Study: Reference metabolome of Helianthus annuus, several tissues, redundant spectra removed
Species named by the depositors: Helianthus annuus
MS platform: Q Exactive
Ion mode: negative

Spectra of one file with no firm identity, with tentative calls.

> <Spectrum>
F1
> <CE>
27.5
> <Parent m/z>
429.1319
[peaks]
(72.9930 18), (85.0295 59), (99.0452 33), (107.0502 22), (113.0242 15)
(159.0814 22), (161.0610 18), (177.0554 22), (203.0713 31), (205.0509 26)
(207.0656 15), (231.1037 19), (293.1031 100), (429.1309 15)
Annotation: Tentative composition C20H26ClO8-. (p = 0.85).
Peak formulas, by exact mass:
- 72.9930 C2HO3-
- 85.0295 C4H5O2-
- 99.0452 C5H7O2-
- 107.0502 C7H7O-
- 113.0242 C5H5O3-
- 159.0814 C11H11O-
- 161.0610 C10H9O2-
- 177.0554 C10H9O3-
- 203.0713 C12H11O3-
- 205.0509 C11H9O4-
- 231.1037 C14H15O3-
- 293.1031 C15H17O6-
- 429.1309 precursor

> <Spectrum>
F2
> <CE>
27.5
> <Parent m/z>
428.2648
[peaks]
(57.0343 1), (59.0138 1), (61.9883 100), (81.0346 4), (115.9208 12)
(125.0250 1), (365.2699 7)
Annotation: Tentative composition C22H38NO7-. (p = 0.53)

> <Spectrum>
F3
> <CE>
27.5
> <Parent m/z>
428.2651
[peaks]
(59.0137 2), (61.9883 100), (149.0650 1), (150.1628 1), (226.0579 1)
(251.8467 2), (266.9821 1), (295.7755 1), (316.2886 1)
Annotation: Tentative composition C22H38NO7-. (p = 0.87)

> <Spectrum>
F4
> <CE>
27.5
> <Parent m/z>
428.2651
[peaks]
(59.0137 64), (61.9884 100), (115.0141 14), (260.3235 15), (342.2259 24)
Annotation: Tentative composition C22H38NO7-. (p = 0.89).
Peak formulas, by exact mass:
- 59.0137 C2H3O2-

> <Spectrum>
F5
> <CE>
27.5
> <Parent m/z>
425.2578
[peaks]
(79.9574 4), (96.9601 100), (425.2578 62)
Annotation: Tentatively 2-[2-(2-tetradecoxyethoxy)ethoxy]ethyl hydrogen sulfate, CCCCCCCCCCCCCCOCCOCCOCCOS(=O)(=O)O or a related isomer (C20H42O7S, [M-H]-). Likely class: Organic sulfuric acids and derivatives. (p = 0.51).
Peak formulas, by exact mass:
- 96.9601 HO4S-
- 425.2578 precursor
Structure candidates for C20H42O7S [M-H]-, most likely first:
- 2-[2-(2-tetradecoxyethoxy)ethoxy]ethyl hydrogen sulfate, CCCCCCCCCCCCCCOCCOCCOCCOS(=O)(=O)O (0.51)
- something else (0.49)

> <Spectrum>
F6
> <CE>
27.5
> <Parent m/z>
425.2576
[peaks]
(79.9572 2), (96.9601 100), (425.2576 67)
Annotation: Tentatively 2-[2-(2-tetradecoxyethoxy)ethoxy]ethyl hydrogen sulfate, CCCCCCCCCCCCCCOCCOCCOCCOS(=O)(=O)O or a related isomer (C20H42O7S, [M-H]-). Likely class: Organic sulfuric acids and derivatives. (p = 0.51).
Peak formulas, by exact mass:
- 96.9601 HO4S-
- 425.2576 precursor
Structure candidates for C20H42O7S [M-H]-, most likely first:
- 2-[2-(2-tetradecoxyethoxy)ethoxy]ethyl hydrogen sulfate, CCCCCCCCCCCCCCOCCOCCOCCOS(=O)(=O)O (0.51)
- something else (0.49)

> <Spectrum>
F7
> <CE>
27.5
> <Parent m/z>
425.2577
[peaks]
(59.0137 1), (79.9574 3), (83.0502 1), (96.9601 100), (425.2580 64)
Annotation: Tentatively 2-[2-(2-tetradecoxyethoxy)ethoxy]ethyl hydrogen sulfate, CCCCCCCCCCCCCCOCCOCCOCCOS(=O)(=O)O or a related isomer (C20H42O7S, [M-H]-). (p = 0.51).
Peak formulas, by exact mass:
- 96.9601 HO4S-
- 425.2580 precursor
Structure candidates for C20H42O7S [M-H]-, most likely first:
- 2-[2-(2-tetradecoxyethoxy)ethoxy]ethyl hydrogen sulfate, CCCCCCCCCCCCCCOCCOCCOCCOS(=O)(=O)O (0.51)
- something else (0.49)

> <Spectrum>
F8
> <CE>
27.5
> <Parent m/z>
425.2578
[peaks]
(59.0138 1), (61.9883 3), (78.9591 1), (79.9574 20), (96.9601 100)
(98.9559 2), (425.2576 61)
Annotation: Tentatively 2-[2-(2-tetradecoxyethoxy)ethoxy]ethyl hydrogen sulfate, CCCCCCCCCCCCCCOCCOCCOCCOS(=O)(=O)O or a related isomer (C20H42O7S, [M-H]-). Likely class: Organic sulfuric acids and derivatives. (p = 0.51).
Peak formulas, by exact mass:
- 96.9601 HO4S-
- 425.2576 precursor
Structure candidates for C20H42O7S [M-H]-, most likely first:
- 2-[2-(2-tetradecoxyethoxy)ethoxy]ethyl hydrogen sulfate, CCCCCCCCCCCCCCOCCOCCOCCOS(=O)(=O)O (0.51)
- something else (0.49)
